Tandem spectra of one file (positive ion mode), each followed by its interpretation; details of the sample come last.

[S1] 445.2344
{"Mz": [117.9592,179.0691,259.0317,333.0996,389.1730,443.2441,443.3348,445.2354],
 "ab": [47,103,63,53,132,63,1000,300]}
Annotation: Best ion formula, uncertain: C20H39NaO7P+. Another ion of the same compound would help confirm this. Much of the strong signal is not assigned to this ion. RT 11.5 min.

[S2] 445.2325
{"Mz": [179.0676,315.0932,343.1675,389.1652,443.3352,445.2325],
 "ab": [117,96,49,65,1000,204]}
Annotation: Best ion formula, uncertain: C20H39NaO7P+. Another ion of the same compound would help confirm this. Much of the strong signal is not assigned to this ion. RT 11.6 min.

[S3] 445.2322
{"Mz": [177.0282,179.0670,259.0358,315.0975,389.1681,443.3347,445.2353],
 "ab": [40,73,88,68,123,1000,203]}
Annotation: Best ion formula, uncertain: C20H39NaO7P+. Much of the strong signal is not assigned to this ion. RT 11.7 min.

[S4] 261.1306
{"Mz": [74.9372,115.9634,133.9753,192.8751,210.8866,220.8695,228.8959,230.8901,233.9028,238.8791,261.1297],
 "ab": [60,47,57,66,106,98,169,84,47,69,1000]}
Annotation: Reads as inorganic or metal-containing ion. A better scan would help confirm this. RT 12.0 min.

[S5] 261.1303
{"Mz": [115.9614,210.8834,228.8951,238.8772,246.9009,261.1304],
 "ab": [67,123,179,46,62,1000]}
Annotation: Reads as inorganic or metal-containing ion. A better scan would help confirm this. RT 12.0 min.

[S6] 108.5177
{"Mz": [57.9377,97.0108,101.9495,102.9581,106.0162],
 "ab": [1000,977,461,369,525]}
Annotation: Reads as inorganic or metal-containing ion. A better scan would help confirm this. RT 12.1 min.

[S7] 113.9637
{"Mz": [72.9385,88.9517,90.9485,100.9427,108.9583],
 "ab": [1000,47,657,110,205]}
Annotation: Reads as iron adduct ion (FeC2H4NO+). RT 12.3 min.

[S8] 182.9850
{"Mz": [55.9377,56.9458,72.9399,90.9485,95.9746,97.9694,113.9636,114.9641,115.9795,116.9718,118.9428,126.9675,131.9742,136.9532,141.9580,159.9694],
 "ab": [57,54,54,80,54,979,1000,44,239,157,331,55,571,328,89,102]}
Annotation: Reads as inorganic or metal-containing ion. RT 12.4 min.

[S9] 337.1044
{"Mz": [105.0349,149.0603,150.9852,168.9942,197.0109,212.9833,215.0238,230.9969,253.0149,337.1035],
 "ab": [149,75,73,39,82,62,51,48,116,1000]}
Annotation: Best ion formula, uncertain: C18H18NaO5+. A better scan would help confirm this. RT 12.4 min.

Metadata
Organism or sample type: Homo sapiens
Instrument: maXis
Preparation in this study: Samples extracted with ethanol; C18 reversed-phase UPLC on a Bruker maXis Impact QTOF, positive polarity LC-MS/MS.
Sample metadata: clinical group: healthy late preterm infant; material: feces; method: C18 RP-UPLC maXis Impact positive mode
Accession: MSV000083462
